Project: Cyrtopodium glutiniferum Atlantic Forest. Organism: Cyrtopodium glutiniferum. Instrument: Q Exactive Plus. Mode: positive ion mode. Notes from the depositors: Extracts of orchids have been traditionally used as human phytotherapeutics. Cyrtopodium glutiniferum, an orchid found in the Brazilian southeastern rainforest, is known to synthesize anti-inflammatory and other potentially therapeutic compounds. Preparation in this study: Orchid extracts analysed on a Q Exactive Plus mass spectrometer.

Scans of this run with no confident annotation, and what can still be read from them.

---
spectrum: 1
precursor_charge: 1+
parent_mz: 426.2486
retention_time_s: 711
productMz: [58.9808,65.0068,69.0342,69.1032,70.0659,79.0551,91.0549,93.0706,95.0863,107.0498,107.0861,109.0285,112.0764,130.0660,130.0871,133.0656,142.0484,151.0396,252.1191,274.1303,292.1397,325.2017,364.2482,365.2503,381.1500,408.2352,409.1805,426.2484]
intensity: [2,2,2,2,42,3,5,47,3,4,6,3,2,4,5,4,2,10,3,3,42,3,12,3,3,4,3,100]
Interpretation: Candidate ion formulas, none certain: C22H36NO7+ 0.84. If C22H36NO7+: fragment formulas: 325.2017 C18H29O5+, 292.1397 C12H22NO7+, 274.1303 C12H20NO6+, 151.0396 C8H7O3+, 133.0656 C9H9O+, 130.0871 C6H12NO2+, 130.0660 C9H8N+, 112.0764 C6H10NO+, 109.0285 C6H5O2+, 107.0861 C8H11+, 107.0498 C7H7O+, 95.0863 C7H11+, 93.0706 C7H9+, 91.0549 C7H7+, 79.0551 C6H7+, 70.0659 C4H8N+, 69.0342 C4H5O+. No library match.

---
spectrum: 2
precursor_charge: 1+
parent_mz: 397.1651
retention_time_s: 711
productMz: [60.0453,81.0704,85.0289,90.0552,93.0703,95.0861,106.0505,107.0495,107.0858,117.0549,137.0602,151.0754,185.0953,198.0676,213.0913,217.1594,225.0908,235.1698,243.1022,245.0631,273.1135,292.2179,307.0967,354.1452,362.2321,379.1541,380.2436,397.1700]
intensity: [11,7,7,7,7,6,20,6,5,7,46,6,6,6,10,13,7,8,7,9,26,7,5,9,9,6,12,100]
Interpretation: Low-mass fragments fit 117.0549 C5H9O3+, 107.0858 C8H11+, 107.0495 C7H7O+, 106.0505 C3H8NO3+, 95.0861 C7H11+, 93.0703 C7H9+, 90.0552 C3H8NO2+, 85.0289 C4H5O2+, 81.0704 C6H9+. Formula: undetermined. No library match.

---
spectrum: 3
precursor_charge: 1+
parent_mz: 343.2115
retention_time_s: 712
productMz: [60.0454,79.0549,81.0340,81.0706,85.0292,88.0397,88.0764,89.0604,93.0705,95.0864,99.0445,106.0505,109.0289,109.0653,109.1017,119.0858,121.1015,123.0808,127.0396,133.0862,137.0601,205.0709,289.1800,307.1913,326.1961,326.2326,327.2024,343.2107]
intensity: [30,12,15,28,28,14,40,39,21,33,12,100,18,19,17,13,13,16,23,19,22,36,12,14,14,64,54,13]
ion: [null,"C6H7+","C5H5O+","C6H9+","C4H5O2+",null,null,"C4H9O2+","C7H9+","C7H11+","C5H7O2+",null,"C6H5O2+","C7H9O+","C8H13+","C9H11+","C9H13+","C8H11O+","C6H7O3+","C6H13O3+","C8H9O2+","C8H13O6+ (C10H18 lost)",null,"C18H27O4+ (2 H2O lost)",null,null,null,"C18H31O6+ precursor"]
Interpretation: Ion C18H31O6+, likely [M+H]+ of C18H30O6; structure open. This scan alone may not settle the call. (p = 0.72)

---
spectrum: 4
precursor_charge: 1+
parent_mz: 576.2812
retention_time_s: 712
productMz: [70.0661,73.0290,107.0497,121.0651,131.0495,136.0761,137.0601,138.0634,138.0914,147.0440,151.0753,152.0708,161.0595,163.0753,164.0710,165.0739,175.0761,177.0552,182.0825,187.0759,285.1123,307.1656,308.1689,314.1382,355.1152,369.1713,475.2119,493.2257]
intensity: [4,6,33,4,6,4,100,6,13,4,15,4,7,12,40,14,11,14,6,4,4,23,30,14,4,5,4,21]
ion: [null,"C3H5O2+","C7H7O+","C8H9O+","C9H7O+",null,"C8H9O2+",null,null,null,"C9H11O2+",null,null,"C10H11O2+","C9H10NO2+",null,"C11H11O2+","C10H9O3+","C9H12NO3+",null,null,null,null,"C15H22O7+•",null,"C22H25O5+",null,"C29H33O7+ (CH9NO3 lost)"]
Interpretation: Ion formula probably C30H42NO10+. (p = 0.89)

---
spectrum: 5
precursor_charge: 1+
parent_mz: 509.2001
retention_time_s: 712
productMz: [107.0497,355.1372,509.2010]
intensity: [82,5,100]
ion: ["C7H7O+","C15H24NaO8+ (C8H10O3 lost)","C23H34NaO11+ precursor"]
Interpretation: Ion formula probably C23H34NaO11+. This ion alone may not settle the call. (p = 0.76)

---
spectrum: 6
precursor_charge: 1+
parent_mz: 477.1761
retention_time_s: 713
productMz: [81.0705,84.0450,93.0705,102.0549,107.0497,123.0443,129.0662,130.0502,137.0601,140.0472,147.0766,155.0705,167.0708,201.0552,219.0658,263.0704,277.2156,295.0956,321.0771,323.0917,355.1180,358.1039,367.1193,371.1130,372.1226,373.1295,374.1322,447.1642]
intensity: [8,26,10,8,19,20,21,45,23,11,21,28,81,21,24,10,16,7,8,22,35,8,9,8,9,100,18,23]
ion: ["C6H9+",null,"C7H9+",null,"C7H7O+","C7H7O2+",null,null,"C8H9O2+","C7H8O3+•",null,"C8H11O3+","C9H11O3+","C12H9O3+","C12H11O4+",null,null,null,null,null,null,null,"C21H19O6+ (C3H10O4 lost)",null,null,"C20H21O7+ (C4H8O3 lost)",null,null]
Interpretation: Ion C24H29O10+, likely [M+H]+ of C24H28O10; structure open. (p = 0.80).
Structure candidates for C24H28O10 [M+H]+, most likely first: COc1cc(C2Oc3c(OC)cc(C=CC(=O)O)cc3C2CO)cc(OC)c1OC(CO)CO (in silico): 0.13; other: 0.87

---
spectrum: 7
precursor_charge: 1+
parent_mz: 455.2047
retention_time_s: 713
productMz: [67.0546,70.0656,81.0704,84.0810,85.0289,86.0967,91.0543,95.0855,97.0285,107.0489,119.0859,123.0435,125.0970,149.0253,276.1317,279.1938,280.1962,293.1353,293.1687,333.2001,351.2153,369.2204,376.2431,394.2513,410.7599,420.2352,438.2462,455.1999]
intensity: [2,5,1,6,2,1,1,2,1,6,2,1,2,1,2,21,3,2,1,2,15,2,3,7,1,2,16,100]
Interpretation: Low-mass fragments fit 125.0970 C8H13O+, 119.0859 C9H11+, 97.0285 C5H5O2+, 91.0543 C7H7+, 86.0967 C5H12N+, 85.0289 C4H5O2+, 84.0810 C5H10N+, 81.0704 C6H9+, 70.0656 C4H8N+, 67.0546 C5H7+. Formula: undetermined. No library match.

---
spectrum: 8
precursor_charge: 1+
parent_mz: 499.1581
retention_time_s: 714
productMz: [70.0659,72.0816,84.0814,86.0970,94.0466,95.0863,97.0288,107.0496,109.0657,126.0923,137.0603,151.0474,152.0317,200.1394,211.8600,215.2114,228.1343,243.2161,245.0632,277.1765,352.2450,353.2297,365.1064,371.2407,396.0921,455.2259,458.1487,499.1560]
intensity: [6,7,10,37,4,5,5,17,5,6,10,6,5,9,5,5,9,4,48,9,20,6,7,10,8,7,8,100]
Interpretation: Low-mass fragments fit 126.0923 C7H12NO+, 109.0657 C7H9O+, 107.0496 C7H7O+, 97.0288 C5H5O2+, 95.0863 C7H11+, 86.0970 C5H12N+, 84.0814 C5H10N+, 72.0816 C4H10N+, 70.0659 C4H8N+. Formula: undetermined. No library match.

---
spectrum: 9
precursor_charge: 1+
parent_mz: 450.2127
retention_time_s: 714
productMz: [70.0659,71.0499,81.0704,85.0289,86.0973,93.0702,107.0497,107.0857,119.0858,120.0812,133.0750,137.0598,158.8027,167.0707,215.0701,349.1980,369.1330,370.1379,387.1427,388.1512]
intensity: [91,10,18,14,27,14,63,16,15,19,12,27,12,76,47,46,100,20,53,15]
ion: [null,"C4H7O+","C6H9+","C4H5O2+",null,"C7H9+","C7H7O+","C8H11+","C9H11+",null,null,"C8H9O2+",null,"C9H11O3+",null,null,null,null,null,null]
Interpretation: Ion formula probably C23H32NO8+. (p = 0.87)

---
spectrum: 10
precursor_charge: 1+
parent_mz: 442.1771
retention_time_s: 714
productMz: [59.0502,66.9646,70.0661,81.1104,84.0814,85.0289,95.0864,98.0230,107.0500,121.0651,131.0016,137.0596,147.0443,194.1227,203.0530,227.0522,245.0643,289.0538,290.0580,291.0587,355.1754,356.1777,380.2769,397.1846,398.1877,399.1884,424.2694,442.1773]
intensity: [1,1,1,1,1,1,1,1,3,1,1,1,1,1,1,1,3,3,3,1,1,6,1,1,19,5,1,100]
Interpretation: Composition C19H30NaO10+; not identified further. What was isolated is the M+1 isotope of that ion.

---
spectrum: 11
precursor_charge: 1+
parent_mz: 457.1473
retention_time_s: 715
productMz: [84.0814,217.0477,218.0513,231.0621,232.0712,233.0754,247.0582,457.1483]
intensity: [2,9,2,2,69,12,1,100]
ion: [null,"C10H10NaO4+",null,null,"C11H13NaO4+•",null,null,"C22H26NaO9+ precursor"]
Interpretation: Ion C22H26NaO9+, likely [M+Na]+ of C22H26O9; structure open. (p = 0.85)

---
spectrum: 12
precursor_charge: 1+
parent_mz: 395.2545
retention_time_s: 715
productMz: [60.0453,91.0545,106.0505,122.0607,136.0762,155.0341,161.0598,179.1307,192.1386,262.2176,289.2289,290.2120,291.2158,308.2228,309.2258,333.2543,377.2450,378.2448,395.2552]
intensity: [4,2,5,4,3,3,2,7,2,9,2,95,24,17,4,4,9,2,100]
ion: ["C2H6NO+",null,"C3H8NO3+","C7H8NO+",null,null,null,null,null,"C17H28NO+ (C4H7NO4 lost)",null,"C18H28NO2+ (C3H7NO3 lost)",null,"C18H30NO3+ (C3H5NO2 lost)",null,null,"C21H33N2O4+ (H2O lost)",null,"C21H35N2O5+ precursor"]
Interpretation: Ion C21H35N2O5+, likely [M+H]+ of C21H34N2O5; structure open. Class: Carboxylic acids and derivatives. (p = 0.73)

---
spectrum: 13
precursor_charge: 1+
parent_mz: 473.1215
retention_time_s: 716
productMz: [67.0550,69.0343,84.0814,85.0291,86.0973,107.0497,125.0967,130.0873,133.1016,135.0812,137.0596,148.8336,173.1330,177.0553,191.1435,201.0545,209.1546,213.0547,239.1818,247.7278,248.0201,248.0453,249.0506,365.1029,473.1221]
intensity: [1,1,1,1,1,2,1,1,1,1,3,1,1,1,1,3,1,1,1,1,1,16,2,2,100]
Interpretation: Low-mass fragments fit 173.1330 C13H17+, 135.0812 C9H11O+, 133.1016 C10H13+, 130.0873 C6H12NO2+, 125.0967 C8H13O+, 107.0497 C7H7O+, 86.0973 C5H12N+, 85.0291 C4H5O2+, 69.0343 C4H5O+, 67.0550 C5H7+. Formula: undetermined. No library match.

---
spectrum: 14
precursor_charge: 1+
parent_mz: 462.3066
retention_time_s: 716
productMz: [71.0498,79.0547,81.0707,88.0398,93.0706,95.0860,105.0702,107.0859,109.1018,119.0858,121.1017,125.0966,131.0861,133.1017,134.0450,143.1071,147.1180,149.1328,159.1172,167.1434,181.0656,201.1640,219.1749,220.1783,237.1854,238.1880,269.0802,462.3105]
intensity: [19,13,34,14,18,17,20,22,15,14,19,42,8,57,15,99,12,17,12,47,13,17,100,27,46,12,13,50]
ion: ["C4H7O+","C6H7+","C6H9+",null,"C7H9+","C7H11+","C8H9+","C8H11+","C8H13+","C9H11+","C9H13+","C8H13O+","C10H11+","C10H13+",null,"C8H15O2+","C11H15+","C11H17+","C12H15+","C11H19O+","C13H9O+","C15H21+","C15H23O+",null,"C15H25O2+",null,null,"C23H44NO8+ precursor"]
Interpretation: Ion formula probably C23H44NO8+. This spectrum alone may not be enough to confirm it. (p = 0.63)

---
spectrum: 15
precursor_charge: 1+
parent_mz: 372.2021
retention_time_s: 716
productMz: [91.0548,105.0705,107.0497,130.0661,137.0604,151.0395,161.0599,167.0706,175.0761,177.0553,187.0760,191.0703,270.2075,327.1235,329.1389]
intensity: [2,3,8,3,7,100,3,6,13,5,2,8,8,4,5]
ion: [null,null,"C7H7O+",null,"C8H9O2+","C8H7O3+",null,"C9H11O3+","C11H11O2+ (C7H19NO5 lost)","C10H9O3+ (C8H21NO4 lost)",null,"C11H11O3+ (C7H19NO4 lost)","C15H28NO3+ (C3H2O4 lost)",null,null]
Interpretation: Ion formula probably C18H30NO7+. (p = 0.82)

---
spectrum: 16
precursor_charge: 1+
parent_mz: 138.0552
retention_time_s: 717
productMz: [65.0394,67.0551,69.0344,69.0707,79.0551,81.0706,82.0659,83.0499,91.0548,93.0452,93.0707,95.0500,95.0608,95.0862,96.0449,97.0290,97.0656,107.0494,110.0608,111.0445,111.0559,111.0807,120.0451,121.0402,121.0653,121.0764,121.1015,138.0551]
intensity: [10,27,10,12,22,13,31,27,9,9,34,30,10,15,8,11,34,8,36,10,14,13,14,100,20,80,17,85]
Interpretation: Precursor loses H2O to 120.0451, CO to 110.0608, HNCO to 95.0500. Low-mass fragments fit 111.0445 C6H7O2+, 110.0608 C6H8NO+, 107.0494 C7H7O+, 97.0290 C5H5O2+, 96.0449 C5H6NO+, 95.0500 C6H7O+, 93.0452 C5H5N2+, 91.0548 C7H7+, 83.0499 C5H7O+, 82.0659 C5H8N+, 79.0551 C6H7+, 69.0707 C5H9+, 67.0551 C5H7+, 65.0394 C5H5+. Formula: undetermined. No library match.

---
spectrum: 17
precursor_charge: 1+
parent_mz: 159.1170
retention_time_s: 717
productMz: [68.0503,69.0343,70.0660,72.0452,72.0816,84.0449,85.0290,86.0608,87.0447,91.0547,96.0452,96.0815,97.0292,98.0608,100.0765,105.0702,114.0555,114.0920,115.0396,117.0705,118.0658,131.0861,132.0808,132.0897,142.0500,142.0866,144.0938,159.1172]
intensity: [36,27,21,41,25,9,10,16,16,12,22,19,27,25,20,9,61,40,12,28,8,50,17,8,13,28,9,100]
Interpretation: Precursor loses C2H4 to 131.0861, C3H6 to 117.0705, C5H8 to 91.0547. Low-mass fragments fit 131.0861 C10H11+, 117.0705 C9H9+, 105.0702 C8H9+, 91.0547 C7H7+. Formula: undetermined. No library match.

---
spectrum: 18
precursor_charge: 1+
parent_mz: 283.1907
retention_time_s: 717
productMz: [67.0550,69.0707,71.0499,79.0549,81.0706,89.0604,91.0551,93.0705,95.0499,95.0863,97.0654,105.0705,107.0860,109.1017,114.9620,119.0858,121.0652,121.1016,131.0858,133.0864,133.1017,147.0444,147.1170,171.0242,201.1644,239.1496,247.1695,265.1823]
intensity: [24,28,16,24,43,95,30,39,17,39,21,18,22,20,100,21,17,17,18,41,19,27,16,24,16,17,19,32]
ion: ["C5H7+","C5H9+","C4H7O+","C6H7+","C6H9+",null,"C7H7+ (C9H20O4 lost)","C7H9+ (C9H18O4 lost)","C6H7O+ (C10H20O3 lost)","C7H11+ (C9H16O4 lost)","C6H9O+ (C10H18O3 lost)","C8H9+ (C8H18O4 lost)","C8H11+ (C8H16O4 lost)","C8H13+ (C8H14O4 lost)",null,"C9H11+ (C7H16O4 lost)","C8H9O+ (C8H18O3 lost)","C9H13+ (C7H14O4 lost)","C10H11+ (C6H16O4 lost)",null,"C10H13+ (C6H14O4 lost)","C9H7O2+ (C7H20O2 lost)","C11H15+ (C5H12O4 lost)",null,"C15H21+ (CH6O4 lost)",null,null,null]
Interpretation: Ion C16H27O4+, likely [M+H]+ of C16H26O4; structure open. (p = 0.88)

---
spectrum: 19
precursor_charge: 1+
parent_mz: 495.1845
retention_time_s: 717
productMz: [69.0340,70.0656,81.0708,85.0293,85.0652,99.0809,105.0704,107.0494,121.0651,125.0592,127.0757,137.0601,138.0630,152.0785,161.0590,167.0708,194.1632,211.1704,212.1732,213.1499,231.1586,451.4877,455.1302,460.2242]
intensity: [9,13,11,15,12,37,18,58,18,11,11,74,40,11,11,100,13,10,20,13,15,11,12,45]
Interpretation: Low-mass fragments fit 127.0757 C7H11O2+, 121.0651 C8H9O+, 107.0494 C7H7O+, 105.0704 C8H9+, 99.0809 C6H11O+, 85.0652 C5H9O+, 85.0293 C4H5O2+, 81.0708 C6H9+, 70.0656 C4H8N+, 69.0340 C4H5O+. Formula: undetermined. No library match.
